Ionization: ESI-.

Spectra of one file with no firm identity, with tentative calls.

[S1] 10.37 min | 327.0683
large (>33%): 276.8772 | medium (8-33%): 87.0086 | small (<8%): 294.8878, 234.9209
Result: Likely inorganic or metal-containing ion. Confidence 0.65.

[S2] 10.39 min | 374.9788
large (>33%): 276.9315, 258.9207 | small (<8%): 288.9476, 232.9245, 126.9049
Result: Likely inorganic or metal-containing ion. Confidence 0.65.

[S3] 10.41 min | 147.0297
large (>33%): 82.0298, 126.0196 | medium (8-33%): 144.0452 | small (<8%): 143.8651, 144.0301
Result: Ion formula probably C5H7O5-. Some main peaks are unassigned, so the spectrum may be mixed.

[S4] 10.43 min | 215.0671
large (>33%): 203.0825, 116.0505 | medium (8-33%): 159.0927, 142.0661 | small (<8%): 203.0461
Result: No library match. Formula: undetermined.

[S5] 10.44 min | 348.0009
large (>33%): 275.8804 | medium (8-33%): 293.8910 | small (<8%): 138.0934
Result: Likely inorganic or metal-containing ion. Confidence 0.65.

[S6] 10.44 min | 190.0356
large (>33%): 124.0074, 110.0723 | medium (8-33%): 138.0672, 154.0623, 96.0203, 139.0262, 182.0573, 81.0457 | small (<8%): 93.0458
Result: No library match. Formula: undetermined. Low-mass fragments fit 96.0203 C3H2N3O-.

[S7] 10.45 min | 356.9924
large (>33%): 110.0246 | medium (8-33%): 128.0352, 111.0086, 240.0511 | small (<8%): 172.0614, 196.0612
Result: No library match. Formula: undetermined. Low-mass fragments fit 128.0352 C5H6NO3-, 111.0086 C5H3O3-, 110.0246 C5H4NO2-.

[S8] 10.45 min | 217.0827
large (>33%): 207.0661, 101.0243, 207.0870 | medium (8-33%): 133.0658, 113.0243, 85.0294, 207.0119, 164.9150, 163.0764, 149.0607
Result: Fragments: 113.0243 C5H5O3-, 101.0243 C4H5O3-, 85.0294 C4H5O2-. Ion C8H13N2O5-, likely [M-H]- of C8H14N2O5; structure open. Some main peaks are unassigned, so the spectrum may be mixed.

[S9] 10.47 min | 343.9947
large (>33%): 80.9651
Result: Likely inorganic or metal-containing ion. Confidence 0.65.

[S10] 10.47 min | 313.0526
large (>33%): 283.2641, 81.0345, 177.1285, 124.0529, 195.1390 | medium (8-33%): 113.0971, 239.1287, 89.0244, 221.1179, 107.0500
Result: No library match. Formula: undetermined. Low-mass fragments fit 89.0244 C3H5O3-.

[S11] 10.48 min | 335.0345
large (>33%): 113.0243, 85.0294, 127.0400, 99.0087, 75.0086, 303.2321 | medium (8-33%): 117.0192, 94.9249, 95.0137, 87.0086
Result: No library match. Formula: undetermined. Low-mass fragments fit 113.0243 C5H5O3-, 99.0087 C4H3O3-, 95.0137 C5H3O2-, 85.0294 C4H5O2-, 75.0086 C2H3O3-. Commonly read as 113.0243 (hexuronic acid or hexose fragment), though other structures fit.

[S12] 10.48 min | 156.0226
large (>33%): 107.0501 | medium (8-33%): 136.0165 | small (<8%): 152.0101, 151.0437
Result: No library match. Tentative formulas, best first: C7H7ClNO- (41% of fragment height).

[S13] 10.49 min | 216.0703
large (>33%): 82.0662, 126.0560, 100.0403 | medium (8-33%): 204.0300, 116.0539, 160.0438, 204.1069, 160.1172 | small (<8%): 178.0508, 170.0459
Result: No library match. Tentative formulas, best first: C9H14NO3S- (68% of fragment height). Top candidate: [M-H]- of C9H15NO3S. If C9H14NO3S-: fragments: 126.0560 C6H8NO2-, 100.0403 C4H6NO2-, 82.0662 C5H8N-.

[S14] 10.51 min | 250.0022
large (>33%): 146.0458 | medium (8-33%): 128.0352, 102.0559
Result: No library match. Tentative formulas, best first: C7H8NO7S- (95% of fragment height). Top candidate: [M-H]- of C7H9NO7S. If C7H8NO7S-: fragment formulas: 146.0458 C5H8NO4-, 128.0352 C5H6NO3-, 102.0559 C4H8NO2-.

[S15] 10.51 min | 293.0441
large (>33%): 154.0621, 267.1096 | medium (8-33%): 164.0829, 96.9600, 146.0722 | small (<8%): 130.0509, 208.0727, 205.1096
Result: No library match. Formula: undetermined. Low-mass fragments fit 154.0621 C6H8N3O2-, 146.0722 C8H8N3-, 130.0509 C5H8NO3-.

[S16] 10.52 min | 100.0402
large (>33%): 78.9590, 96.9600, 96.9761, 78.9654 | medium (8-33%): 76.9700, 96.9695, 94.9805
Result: The ion is C4H6NO2-. Some main peaks are unassigned, so the spectrum may be mixed.

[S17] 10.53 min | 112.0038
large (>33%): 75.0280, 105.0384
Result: Ion formula probably C4H2NO3-. Some main peaks are unassigned, so the spectrum may be mixed.

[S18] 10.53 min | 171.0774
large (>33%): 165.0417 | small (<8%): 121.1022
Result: Ion formula probably C7H11N2O3-. Some main peaks are unassigned, so the spectrum may be mixed.

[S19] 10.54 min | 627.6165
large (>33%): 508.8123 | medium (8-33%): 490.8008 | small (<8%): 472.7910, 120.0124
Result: Likely inorganic or metal-containing ion. Confidence 0.65.

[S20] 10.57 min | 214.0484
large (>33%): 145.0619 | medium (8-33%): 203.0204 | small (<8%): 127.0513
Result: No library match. Formula: undetermined. Low-mass fragments fit 127.0513 C5H7N2O2-.

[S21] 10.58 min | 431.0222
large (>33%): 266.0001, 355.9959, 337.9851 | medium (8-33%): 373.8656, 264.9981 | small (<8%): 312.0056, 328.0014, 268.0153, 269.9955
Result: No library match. Tentative formulas, best first: C15H15N2O9S2- (78% of fragment height). Top candidate: [M-H]- of C15H16N2O9S2.

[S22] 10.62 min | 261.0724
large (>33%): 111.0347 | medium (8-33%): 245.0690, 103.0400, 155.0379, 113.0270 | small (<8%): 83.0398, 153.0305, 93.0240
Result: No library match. Formula: undetermined. Low-mass fragments fit 153.0305 C6H5N2O3-, 103.0400 C4H7O3-.

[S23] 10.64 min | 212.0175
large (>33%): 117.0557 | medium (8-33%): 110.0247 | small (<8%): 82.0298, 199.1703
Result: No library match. Formula: undetermined. Low-mass fragments fit 110.0247 C5H4NO2-, 82.0298 C4H4NO-.

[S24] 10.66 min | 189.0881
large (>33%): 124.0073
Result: Ion formula probably C7H13N2O4-. Some main peaks are unassigned, so the spectrum may be mixed.

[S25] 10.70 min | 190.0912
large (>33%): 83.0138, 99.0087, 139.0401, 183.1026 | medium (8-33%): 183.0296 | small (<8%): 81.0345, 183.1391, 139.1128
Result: Ion formula probably C7H13N2O4-. The selected precursor is its M+1 isotope peak. Confidence 0.85.

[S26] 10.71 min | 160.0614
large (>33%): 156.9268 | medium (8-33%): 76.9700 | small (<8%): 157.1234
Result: The ion is C6H10NO4-. Some main peaks are unassigned, so the spectrum may be mixed.

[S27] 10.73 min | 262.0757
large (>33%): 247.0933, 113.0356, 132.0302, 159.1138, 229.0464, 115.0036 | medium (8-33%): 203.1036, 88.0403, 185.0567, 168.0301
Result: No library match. Formula: undetermined. Low-mass fragments fit 115.0036 C4H3O4-, 88.0403 C3H6NO2-.

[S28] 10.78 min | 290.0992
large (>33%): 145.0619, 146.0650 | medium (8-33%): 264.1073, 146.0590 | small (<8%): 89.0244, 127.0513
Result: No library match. Formula: undetermined. Low-mass fragments fit 145.0619 C5H9N2O3-, 89.0244 C3H5O3-.

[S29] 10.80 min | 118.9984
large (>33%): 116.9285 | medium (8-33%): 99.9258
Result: Ion formula probably C3H3O5-. Some main peaks are unassigned, so the spectrum may be mixed.

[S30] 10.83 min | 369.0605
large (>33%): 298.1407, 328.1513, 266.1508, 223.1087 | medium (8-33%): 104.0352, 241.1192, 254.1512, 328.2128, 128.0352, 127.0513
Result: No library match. Formula: undetermined. Low-mass fragments fit 128.0352 C5H6NO3-, 127.0513 C5H7N2O2-, 104.0352 C3H6NO3-.
